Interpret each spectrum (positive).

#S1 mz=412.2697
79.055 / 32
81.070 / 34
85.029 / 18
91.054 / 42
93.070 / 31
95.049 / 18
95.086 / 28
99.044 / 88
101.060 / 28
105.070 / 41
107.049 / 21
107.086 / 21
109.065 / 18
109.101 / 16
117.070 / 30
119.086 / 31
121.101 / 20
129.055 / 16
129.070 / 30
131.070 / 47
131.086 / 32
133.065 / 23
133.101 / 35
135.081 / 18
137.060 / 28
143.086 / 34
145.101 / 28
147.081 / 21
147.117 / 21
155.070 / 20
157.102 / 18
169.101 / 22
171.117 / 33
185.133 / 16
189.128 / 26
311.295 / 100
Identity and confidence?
Likely formula C22H34O6 ([M+NH4]+, ion C22H38NO6+). RT 9.5 min.

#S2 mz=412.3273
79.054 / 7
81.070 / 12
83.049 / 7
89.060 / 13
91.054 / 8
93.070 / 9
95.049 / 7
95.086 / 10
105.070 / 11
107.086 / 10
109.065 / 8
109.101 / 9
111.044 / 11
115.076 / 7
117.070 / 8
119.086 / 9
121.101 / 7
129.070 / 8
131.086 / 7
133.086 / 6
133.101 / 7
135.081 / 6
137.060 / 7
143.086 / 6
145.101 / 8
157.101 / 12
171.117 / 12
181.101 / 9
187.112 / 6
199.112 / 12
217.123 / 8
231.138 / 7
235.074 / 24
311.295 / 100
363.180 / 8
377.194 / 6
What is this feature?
Ion formula C20H46NO7+; adduct and structure open. A better scan would help confirm this. Much of the strong signal is not assigned to this ion. RT 9.5 min.

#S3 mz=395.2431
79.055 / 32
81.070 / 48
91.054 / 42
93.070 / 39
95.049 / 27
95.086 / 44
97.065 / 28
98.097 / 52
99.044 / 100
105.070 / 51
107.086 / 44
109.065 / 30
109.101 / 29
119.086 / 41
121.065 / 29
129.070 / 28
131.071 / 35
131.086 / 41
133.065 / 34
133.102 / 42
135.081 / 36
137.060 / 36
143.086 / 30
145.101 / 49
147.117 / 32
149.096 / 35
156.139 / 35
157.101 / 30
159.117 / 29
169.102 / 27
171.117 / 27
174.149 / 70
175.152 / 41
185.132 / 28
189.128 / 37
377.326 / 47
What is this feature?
Fragment formulas: 145.101 C11H13+, 105.070 C8H9+, 99.044 C5H7O2+. Likely formula C22H34O6 ([M+H]+, ion C22H35O6+). RT 9.4 min.

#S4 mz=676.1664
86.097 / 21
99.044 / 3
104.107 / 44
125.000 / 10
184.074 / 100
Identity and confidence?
By mass alone: 104.107 C5H14NO+, 86.097 C5H12N+. Often a marker: 104.107 (choline); isomers are possible. Candidate ion formulas, none certain: C34H30NO14+, score 0.62. RT 9.5 min.

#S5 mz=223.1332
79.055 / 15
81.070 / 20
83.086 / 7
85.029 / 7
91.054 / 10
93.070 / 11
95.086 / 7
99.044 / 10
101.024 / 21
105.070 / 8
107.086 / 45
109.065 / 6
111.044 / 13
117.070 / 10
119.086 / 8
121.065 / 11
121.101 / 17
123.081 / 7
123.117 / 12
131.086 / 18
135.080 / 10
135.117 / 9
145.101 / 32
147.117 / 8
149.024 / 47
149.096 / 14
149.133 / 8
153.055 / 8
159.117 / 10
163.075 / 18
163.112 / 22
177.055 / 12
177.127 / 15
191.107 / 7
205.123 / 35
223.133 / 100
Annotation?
Losses from the precursor: H2O to 205.123, CH2O2 to 177.127, C2H4O2 to 163.112, CH2O2 + H2O to 159.117. Assigned ions: 205.123 C13H17O2+, 145.101 C11H13+, 107.086 C8H11+. Ion formula C13H19O3+; adduct and structure open. RT 9.0 min.

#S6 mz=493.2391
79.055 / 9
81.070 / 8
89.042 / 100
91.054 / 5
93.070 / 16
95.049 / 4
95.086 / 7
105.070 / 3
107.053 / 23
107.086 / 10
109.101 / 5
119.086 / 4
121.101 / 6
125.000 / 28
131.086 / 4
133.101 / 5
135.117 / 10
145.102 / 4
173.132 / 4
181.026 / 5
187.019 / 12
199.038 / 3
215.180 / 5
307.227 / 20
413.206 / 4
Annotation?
By mass alone: 135.117 C10H15+, 107.086 C8H11+, 93.070 C7H9+, 81.070 C6H9+, 79.055 C6H7+. RT 9.0 min.

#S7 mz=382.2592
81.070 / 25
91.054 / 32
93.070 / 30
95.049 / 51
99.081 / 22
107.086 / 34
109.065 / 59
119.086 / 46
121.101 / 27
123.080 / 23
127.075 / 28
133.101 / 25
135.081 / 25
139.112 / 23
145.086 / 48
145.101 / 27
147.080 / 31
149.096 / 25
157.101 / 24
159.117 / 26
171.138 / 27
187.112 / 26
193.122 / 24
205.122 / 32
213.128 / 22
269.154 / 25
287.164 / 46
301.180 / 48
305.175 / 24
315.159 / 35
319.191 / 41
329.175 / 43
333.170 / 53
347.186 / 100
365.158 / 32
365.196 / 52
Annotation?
Fragments: 109.065 C7H9O+, 95.049 C6H7O+. Likely formula C21H32O5 ([M+NH4]+, ion C21H36NO5+). RT 8.5 min.

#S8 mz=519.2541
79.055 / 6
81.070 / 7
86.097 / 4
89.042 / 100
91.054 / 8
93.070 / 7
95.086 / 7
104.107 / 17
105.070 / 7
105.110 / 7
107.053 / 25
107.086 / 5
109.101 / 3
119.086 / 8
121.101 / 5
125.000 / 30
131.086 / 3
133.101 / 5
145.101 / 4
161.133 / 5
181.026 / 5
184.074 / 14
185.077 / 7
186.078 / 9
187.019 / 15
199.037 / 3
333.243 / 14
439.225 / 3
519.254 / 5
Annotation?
Fragment formulas: 125.000 C2H6O4P+, 89.042 C4H9S+. Best ion formula, uncertain: C25H44O7PS+. RT 9.3 min.

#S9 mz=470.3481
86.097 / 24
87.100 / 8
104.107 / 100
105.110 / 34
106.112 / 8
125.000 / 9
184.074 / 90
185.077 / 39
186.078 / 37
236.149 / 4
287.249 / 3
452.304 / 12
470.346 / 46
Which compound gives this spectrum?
By mass alone: 104.107 C5H14NO+, 86.097 C5H12N+. Often a marker: 104.107 (choline); isomers are possible. RT 9.5 min.

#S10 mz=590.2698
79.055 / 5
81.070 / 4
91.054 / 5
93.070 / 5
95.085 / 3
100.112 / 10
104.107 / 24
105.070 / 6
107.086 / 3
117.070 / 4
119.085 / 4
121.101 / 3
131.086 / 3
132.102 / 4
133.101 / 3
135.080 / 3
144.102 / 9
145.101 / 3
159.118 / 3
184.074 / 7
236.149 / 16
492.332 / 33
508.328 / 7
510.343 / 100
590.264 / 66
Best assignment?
By mass alone: 144.102 C7H14NO2+, 105.070 C8H9+, 104.107 C5H14NO+, 100.112 C6H14N+, 91.054 C7H7+. Often a marker: 104.107 (choline); isomers are possible. RT 8.3 min.

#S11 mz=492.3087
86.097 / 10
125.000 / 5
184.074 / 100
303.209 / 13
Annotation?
Peaks explained: 303.209 C16H32O3P+, 184.074 C5H15NO4P+, 86.097 C5H12N+. A weak lead: LPC 16:2, C24H46NO7P, [M+H]+. RT 9.2 min.

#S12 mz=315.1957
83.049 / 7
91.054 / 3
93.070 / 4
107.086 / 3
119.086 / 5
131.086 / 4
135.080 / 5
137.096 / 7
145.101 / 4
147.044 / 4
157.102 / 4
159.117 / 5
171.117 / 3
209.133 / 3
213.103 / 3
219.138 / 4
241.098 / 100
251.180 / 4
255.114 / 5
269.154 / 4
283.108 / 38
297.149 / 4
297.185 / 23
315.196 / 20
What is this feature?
Losses from the precursor: H2O to 297.185. Ion formula C20H27O3+; adduct and structure open. Much of the strong signal is not assigned to this ion. RT 9.0 min.

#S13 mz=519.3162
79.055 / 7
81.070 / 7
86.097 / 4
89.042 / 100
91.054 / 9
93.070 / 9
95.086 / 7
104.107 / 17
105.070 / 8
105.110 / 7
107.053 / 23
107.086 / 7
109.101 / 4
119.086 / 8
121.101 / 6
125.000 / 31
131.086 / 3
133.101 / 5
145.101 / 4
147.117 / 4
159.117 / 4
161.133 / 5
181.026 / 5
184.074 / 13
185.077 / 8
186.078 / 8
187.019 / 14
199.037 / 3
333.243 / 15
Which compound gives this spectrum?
By mass alone: 119.086 C9H11+, 105.070 C8H9+, 104.107 C5H14NO+, 93.070 C7H9+, 91.054 C7H7+. Often a marker: 104.107 (choline); isomers are possible. RT 9.3 min.

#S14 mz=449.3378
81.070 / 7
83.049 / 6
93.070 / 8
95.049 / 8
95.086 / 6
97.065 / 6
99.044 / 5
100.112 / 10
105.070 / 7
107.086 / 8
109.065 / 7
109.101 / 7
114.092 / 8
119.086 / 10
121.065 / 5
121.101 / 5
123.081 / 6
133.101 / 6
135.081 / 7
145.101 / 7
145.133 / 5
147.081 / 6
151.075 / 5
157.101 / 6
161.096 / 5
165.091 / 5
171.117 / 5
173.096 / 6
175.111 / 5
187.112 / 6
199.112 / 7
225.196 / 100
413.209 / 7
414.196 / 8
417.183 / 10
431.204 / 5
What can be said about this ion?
Best ion formula, uncertain: C26H45N2O4+. Another ion of the same compound would help confirm this. RT 8.5 min.

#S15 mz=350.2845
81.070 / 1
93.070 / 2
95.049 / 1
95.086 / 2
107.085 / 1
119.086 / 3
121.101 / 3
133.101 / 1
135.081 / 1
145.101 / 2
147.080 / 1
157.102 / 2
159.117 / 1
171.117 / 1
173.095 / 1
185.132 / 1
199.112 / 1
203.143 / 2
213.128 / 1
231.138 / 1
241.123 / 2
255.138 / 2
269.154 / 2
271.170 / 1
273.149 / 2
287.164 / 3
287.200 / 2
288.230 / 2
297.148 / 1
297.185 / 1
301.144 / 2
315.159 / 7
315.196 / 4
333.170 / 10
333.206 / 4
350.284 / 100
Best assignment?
By mass alone: 145.101 C11H13+, 121.101 C9H13+, 119.086 C9H11+, 95.086 C7H11+, 93.070 C7H9+. RT 8.8 min.

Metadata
Source given for the study: Ocean Environmental Samples
Acquired on: Q Exactive
Method: Q Exactive
Data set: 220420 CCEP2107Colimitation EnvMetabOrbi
